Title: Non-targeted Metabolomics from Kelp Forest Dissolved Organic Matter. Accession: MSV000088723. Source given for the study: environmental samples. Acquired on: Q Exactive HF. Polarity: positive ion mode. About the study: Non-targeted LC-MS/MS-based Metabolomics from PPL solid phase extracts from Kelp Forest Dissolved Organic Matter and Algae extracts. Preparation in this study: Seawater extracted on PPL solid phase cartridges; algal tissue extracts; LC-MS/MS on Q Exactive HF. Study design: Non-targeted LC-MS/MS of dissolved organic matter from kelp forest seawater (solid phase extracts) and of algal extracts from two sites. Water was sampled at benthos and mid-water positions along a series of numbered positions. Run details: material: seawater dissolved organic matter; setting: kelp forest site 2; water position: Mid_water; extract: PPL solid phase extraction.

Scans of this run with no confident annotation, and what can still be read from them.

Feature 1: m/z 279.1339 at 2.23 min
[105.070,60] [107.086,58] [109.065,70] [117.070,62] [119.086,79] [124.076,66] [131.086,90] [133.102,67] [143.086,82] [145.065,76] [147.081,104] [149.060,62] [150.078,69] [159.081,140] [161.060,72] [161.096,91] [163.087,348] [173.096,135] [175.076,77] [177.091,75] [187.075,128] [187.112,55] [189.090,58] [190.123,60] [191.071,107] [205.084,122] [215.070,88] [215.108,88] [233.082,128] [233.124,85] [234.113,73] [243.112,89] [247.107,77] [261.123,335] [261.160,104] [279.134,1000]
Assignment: Tentative composition C14H19N2O4+. (p = 0.76).
Peak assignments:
- 105.070 C8H9+
- 107.086 C8H11+
- 109.065 C7H9O+
- 117.070 C9H9+
- 119.086 C9H11+
- 124.076 C7H10NO+
- 131.086 C10H11+
- 133.102 C10H13+
- 143.086 C11H11+
- 145.065 C10H9O+
- 147.081 C10H11O+
- 149.060 C9H9O2+
- 159.081 C11H11O+
- 161.060 C10H9O2+
- 161.096 C11H13O+
- 163.087 C9H11N2O+
- 175.076 C11H11O2+
- 177.091 C11H13O2+
- 187.075 C12H11O2+
- 187.112 C13H15O+
- 190.123 C12H16NO+
- 191.071 C11H11O3+
- 215.070 C13H11O3+
- 233.082 C13H13O4+
- 234.113 C13H16NO3+
- 247.107 C13H15N2O3+
- 279.134 C14H19N2O4+ (precursor)

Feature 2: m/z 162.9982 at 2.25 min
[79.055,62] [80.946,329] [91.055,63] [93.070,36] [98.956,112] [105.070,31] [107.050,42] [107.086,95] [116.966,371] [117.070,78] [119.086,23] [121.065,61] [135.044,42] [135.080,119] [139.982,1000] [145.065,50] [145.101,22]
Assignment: Reads as inorganic or metal-containing ion. (p = 0.80)

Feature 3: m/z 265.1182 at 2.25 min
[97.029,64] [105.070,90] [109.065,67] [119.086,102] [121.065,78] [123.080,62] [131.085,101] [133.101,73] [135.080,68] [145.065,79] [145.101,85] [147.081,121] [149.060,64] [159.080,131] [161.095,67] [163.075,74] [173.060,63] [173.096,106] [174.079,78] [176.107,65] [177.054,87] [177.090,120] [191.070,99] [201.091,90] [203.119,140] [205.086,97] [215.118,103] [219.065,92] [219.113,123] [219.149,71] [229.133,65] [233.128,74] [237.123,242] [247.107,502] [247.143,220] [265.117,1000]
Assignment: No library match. No formula scored well. Precursor loses CO to 237.123, CH2O2 to 219.113. Small ions: 147.081 C10H11O+, 133.101 C10H13+, 131.085 C10H11+, 121.065 C8H9O+, 119.086 C9H11+, 109.065 C7H9O+, 105.070 C8H9+, 97.029 C5H5O2+.

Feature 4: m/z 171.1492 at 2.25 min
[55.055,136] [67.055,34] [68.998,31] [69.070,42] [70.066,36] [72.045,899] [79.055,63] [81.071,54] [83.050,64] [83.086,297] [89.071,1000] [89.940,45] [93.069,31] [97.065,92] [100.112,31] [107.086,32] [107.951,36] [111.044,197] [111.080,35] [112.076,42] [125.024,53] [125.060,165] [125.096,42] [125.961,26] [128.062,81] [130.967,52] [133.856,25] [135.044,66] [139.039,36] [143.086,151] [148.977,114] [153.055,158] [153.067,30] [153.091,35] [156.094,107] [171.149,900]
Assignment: [M+H]+ of C9H18N2O; best candidate, uncertain: 3-Cyclohexyl-1,1-dimethylurea, CN(C)C(=O)NC1CCCCC1. (p = 0.60).
Structure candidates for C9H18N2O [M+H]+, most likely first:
- 3-Cyclohexyl-1,1-dimethylurea, CN(C)C(=O)NC1CCCCC1, p=60%
- none of these, p=40%
Peak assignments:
- 55.055 C4H7+
- 69.070 C5H9+
- 72.045 C3H6NO+
- 79.055 C6H7+
- 81.071 C6H9+
- 83.050 C5H7O+
- 83.086 C6H11+
- 89.071 C3H9N2O+
- 97.065 C6H9O+
- 112.076 C6H10NO+
- 125.096 C8H13O+
- 171.149 C9H19N2O+ (precursor)

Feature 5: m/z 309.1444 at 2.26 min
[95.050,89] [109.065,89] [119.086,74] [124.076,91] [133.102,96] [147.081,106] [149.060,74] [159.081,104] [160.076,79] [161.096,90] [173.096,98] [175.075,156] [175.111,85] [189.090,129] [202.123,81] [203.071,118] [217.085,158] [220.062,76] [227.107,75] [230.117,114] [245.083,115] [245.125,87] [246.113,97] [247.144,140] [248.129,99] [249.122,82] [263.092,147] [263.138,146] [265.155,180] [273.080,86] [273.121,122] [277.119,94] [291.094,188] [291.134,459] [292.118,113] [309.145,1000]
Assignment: Likely formula C15H20N2O5 ([M+H]+, ion C15H21N2O5+). (p = 0.79).
Peak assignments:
- 95.050 C6H7O+
- 109.065 C7H9O+
- 119.086 C9H11+
- 124.076 C7H10NO+
- 133.102 C10H13+
- 147.081 C10H11O+
- 149.060 C9H9O2+
- 159.081 C11H11O+
- 160.076 C10H10NO+
- 161.096 C11H13O+
- 173.096 C12H13O+
- 175.111 C12H15O+
- 202.123 C13H16NO+
- 203.071 C12H11O3+
- 230.117 C14H16NO2+
- 246.113 C14H16NO3+
- 248.129 C14H18NO3+
- 263.092 C14H15O5+
- 265.155 C14H21N2O3+
- 277.119 C14H17N2O4+
- 292.118 C15H18NO5+
- 309.145 C15H21N2O5+ (precursor)

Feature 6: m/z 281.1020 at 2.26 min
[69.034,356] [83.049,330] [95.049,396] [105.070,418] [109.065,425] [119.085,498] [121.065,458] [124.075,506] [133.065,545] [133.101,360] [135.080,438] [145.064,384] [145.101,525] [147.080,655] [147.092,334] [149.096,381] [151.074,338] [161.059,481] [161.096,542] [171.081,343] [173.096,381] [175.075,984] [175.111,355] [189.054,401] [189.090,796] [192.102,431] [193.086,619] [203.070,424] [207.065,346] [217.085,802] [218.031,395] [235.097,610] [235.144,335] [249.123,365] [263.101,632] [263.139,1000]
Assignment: Likely formula C14H16O6 ([M+H]+, ion C14H17O6+). (p = 0.84).
Structure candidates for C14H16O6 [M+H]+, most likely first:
- CC12COC(=O)C1(O)C1CC3(CC(=O)O1)C2=CCC3O, p=12%
- CC12OC3(C)C4C(=O)OC1C1(C)OC4(C)C3C(=O)OC21, p=5%
- CC12OC3(C)C4OC(=O)C1C1(C)OC4(C)C3C(=O)OC21, p=5%
- none of these, p=78%
Peak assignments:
- 69.034 C4H5O+
- 83.049 C5H7O+
- 95.049 C6H7O+
- 105.070 C8H9+
- 109.065 C7H9O+
- 119.085 C9H11+
- 121.065 C8H9O+
- 133.065 C9H9O+
- 133.101 C10H13+
- 135.080 C9H11O+
- 145.064 C10H9O+
- 145.101 C11H13+
- 147.080 C10H11O+
- 149.096 C10H13O+
- 161.059 C10H9O2+
- 161.096 C11H13O+
- 171.081 C12H11O+
- 173.096 C12H13O+
- 175.075 C11H11O2+
- 175.111 C12H15O+
- 193.086 C11H13O3+
- 207.065 C11H11O4+
- 235.097 C13H15O4+

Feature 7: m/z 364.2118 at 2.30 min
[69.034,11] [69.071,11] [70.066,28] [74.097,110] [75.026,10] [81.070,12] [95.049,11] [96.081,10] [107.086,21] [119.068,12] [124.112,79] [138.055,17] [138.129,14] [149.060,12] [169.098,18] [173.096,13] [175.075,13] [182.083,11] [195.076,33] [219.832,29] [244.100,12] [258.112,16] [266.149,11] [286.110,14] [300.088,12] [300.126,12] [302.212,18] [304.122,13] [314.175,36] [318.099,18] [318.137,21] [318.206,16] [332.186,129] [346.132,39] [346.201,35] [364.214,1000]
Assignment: Likely formula C20H29NO5 ([M+H]+, ion C20H30NO5+). (p = 0.71).
Peak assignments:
- 69.034 C4H5O+
- 69.071 C5H9+
- 70.066 C4H8N+
- 74.097 C4H12N+
- 81.070 C6H9+
- 95.049 C6H7O+
- 96.081 C6H10N+
- 107.086 C8H11+
- 124.112 C8H14N+
- 138.055 C7H8NO2+
- 138.129 C9H16N+
- 149.060 C9H9O2+
- 173.096 C12H13O+
- 182.083 C9H12NO3+
- 302.212 C19H28NO2+
- 314.175 C19H24NO3+
- 318.206 C19H28NO3+
- 332.186 C19H26NO4+
- 346.201 C20H28NO4+
- 364.214 C20H30NO5+ (precursor)

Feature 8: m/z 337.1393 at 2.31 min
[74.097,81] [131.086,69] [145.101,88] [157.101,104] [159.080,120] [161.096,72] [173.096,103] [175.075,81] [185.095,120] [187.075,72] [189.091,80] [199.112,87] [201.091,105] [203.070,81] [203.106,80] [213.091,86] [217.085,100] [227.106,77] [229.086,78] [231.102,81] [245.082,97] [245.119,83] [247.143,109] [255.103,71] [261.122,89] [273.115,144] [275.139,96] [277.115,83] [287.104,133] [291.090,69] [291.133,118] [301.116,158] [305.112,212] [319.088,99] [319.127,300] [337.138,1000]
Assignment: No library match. No formula scored well. Small ions: 131.086 C10H11+, 74.097 C4H12N+.

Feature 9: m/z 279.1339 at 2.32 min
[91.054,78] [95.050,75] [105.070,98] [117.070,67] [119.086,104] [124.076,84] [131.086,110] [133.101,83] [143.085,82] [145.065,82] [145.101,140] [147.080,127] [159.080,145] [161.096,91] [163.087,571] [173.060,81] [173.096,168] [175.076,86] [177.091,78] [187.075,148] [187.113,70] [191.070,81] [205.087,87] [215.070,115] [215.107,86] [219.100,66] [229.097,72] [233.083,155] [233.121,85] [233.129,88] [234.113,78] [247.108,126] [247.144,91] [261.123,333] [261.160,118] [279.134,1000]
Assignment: Tentative composition C14H19N2O4+. (p = 0.76).
Peak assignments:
- 91.054 C7H7+
- 95.050 C6H7O+
- 105.070 C8H9+
- 117.070 C9H9+
- 119.086 C9H11+
- 124.076 C7H10NO+
- 131.086 C10H11+
- 133.101 C10H13+
- 143.085 C11H11+
- 145.065 C10H9O+
- 145.101 C11H13+
- 147.080 C10H11O+
- 159.080 C11H11O+
- 161.096 C11H13O+
- 163.087 C9H11N2O+
- 173.060 C11H9O2+
- 173.096 C12H13O+
- 175.076 C11H11O2+
- 177.091 C11H13O2+
- 187.113 C13H15O+
- 205.087 C12H13O3+
- 215.070 C13H11O3+
- 229.097 C13H13N2O2+
- 233.129 C13H17N2O2+
- 234.113 C13H16NO3+
- 247.108 C13H15N2O3+
- 279.134 C14H19N2O4+ (precursor)

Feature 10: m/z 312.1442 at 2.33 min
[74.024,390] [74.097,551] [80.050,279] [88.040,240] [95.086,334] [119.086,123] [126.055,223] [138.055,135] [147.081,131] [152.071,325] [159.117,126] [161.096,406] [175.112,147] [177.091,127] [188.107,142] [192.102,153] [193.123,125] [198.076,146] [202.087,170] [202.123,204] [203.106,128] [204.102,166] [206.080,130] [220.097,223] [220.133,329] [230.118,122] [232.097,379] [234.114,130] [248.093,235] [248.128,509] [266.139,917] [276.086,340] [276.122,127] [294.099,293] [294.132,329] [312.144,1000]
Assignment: Likely formula C15H21NO6 ([M+H]+, ion C15H22NO6+). (p = 0.76).
Structure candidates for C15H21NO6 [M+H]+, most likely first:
- Domoic acid, CC(=CC=CC(C)C(=O)O)C1CNC(C(=O)O)C1CC(=O)O, p=36%
- none of these, p=64%
Peak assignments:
- 74.024 C2H4NO2+
- 74.097 C4H12N+
- 80.050 C5H6N+
- 88.040 C3H6NO2+
- 95.086 C7H11+
- 119.086 C9H11+
- 126.055 C6H8NO2+
- 138.055 C7H8NO2+
- 147.081 C10H11O+
- 152.071 C8H10NO2+
- 159.117 C12H15+
- 161.096 C11H13O+
- 175.112 C12H15O+
- 177.091 C11H13O2+
- 188.107 C12H14NO+
- 192.102 C11H14NO2+
- 193.123 C12H17O2+
- 198.076 C9H12NO4+
- 202.087 C12H12NO2+
- 202.123 C13H16NO+
- 204.102 C12H14NO2+
- 220.097 C12H14NO3+
- 220.133 C13H18NO2+
- 230.118 C14H16NO2+
- 232.097 C13H14NO3+
- 234.114 C13H16NO3+
- 248.093 C13H14NO4+
- 248.128 C14H18NO3+
- 266.139 C14H20NO4+
- 312.144 C15H22NO6+ (precursor)

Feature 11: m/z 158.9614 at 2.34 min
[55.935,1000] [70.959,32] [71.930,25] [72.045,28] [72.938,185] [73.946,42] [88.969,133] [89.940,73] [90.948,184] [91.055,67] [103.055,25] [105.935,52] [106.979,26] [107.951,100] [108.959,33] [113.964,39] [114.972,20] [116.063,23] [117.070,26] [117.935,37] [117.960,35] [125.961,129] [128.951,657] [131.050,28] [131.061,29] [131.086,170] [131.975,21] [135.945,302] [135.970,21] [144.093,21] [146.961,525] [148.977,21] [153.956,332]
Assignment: Reads as inorganic or metal-containing ion. (p = 0.80)

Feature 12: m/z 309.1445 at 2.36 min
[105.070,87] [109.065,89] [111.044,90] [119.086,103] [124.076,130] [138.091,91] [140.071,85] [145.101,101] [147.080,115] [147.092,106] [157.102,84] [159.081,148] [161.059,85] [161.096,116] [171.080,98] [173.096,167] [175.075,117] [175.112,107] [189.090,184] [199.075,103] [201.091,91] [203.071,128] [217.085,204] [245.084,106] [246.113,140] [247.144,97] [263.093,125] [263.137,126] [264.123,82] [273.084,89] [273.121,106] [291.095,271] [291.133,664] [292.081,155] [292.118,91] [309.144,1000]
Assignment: Likely formula C15H20N2O5 ([M+H]+, ion C15H21N2O5+). (p = 0.74).
Peak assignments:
- 105.070 C8H9+
- 109.065 C7H9O+
- 111.044 C6H7O2+
- 119.086 C9H11+
- 124.076 C7H10NO+
- 138.091 C8H12NO+
- 140.071 C7H10NO2+
- 145.101 C11H13+
- 147.080 C10H11O+
- 147.092 C9H11N2+
- 157.102 C12H13+
- 159.081 C11H11O+
- 161.059 C10H9O2+
- 161.096 C11H13O+
- 171.080 C12H11O+
- 173.096 C12H13O+
- 175.075 C11H11O2+
- 175.112 C12H15O+
- 199.075 C13H11O2+
- 201.091 C13H13O2+
- 203.071 C12H11O3+
- 246.113 C14H16NO3+
- 247.144 C14H19N2O2+
- 264.123 C14H18NO4+
- 292.118 C15H18NO5+
- 309.144 C15H21N2O5+ (precursor)

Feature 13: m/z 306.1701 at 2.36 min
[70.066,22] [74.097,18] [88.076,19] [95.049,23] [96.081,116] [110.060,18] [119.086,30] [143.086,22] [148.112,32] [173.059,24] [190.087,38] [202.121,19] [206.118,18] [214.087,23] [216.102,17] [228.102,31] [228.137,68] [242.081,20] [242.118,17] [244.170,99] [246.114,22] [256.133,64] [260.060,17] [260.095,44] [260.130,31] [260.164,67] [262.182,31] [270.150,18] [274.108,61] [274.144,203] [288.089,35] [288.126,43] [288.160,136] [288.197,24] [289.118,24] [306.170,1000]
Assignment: Likely formula C17H23NO4 ([M+H]+, ion C17H24NO4+). (p = 0.82).
Peak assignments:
- 70.066 C4H8N+
- 74.097 C4H12N+
- 88.076 C4H10NO+
- 95.049 C6H7O+
- 96.081 C6H10N+
- 110.060 C6H8NO+
- 119.086 C9H11+
- 143.086 C11H11+
- 148.112 C10H14N+
- 173.059 C11H9O2+
- 190.087 C11H12NO2+
- 206.118 C12H16NO2+
- 216.102 C13H14NO2+
- 228.102 C14H14NO2+
- 242.118 C15H16NO2+
- 244.170 C16H22NO+
- 246.114 C14H16NO3+
- 256.133 C16H18NO2+
- 270.150 C17H20NO2+
- 274.144 C16H20NO3+
- 288.160 C17H22NO3+
- 306.170 C17H24NO4+ (precursor)

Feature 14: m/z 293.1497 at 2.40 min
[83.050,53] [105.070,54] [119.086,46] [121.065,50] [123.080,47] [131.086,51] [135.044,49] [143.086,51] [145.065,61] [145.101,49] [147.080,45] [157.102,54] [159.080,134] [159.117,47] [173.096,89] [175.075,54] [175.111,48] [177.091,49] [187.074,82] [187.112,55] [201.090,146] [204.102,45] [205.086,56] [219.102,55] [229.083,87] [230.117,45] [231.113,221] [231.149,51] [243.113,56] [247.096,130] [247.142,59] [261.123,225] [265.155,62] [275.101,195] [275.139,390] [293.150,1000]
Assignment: Likely formula C15H20N2O4 ([M+H]+, ion C15H21N2O4+). (p = 0.82).
Peak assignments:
- 83.050 C5H7O+
- 105.070 C8H9+
- 119.086 C9H11+
- 121.065 C8H9O+
- 123.080 C8H11O+
- 131.086 C10H11+
- 135.044 C8H7O2+
- 143.086 C11H11+
- 145.065 C10H9O+
- 145.101 C11H13+
- 147.080 C10H11O+
- 157.102 C12H13+
- 159.080 C11H11O+
- 159.117 C12H15+
- 173.096 C12H13O+
- 175.075 C11H11O2+
- 175.111 C12H15O+
- 177.091 C11H13O2+
- 187.112 C13H15O+
- 204.102 C12H14NO2+
- 205.086 C12H13O3+
- 219.102 C13H15O3+
- 230.117 C14H16NO2+
- 231.113 C13H15N2O2+
- 231.149 C14H19N2O+
- 243.113 C14H15N2O2+
- 261.123 C14H17N2O3+
- 265.155 C14H21N2O3+
- 275.139 C15H19N2O3+
- 293.150 C15H21N2O4+ (precursor)

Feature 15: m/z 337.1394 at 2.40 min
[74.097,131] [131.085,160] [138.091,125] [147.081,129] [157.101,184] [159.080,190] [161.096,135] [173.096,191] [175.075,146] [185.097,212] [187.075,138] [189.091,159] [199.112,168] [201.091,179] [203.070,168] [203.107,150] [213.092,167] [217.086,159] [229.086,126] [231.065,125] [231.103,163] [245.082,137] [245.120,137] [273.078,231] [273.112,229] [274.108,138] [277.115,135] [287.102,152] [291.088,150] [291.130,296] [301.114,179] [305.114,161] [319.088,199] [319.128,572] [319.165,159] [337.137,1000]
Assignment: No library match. No formula scored well. Precursor loses CH4O to 305.114. Small ions: 173.096 C12H13O+, 161.096 C11H13O+, 157.101 C12H13+, 74.097 C4H12N+.
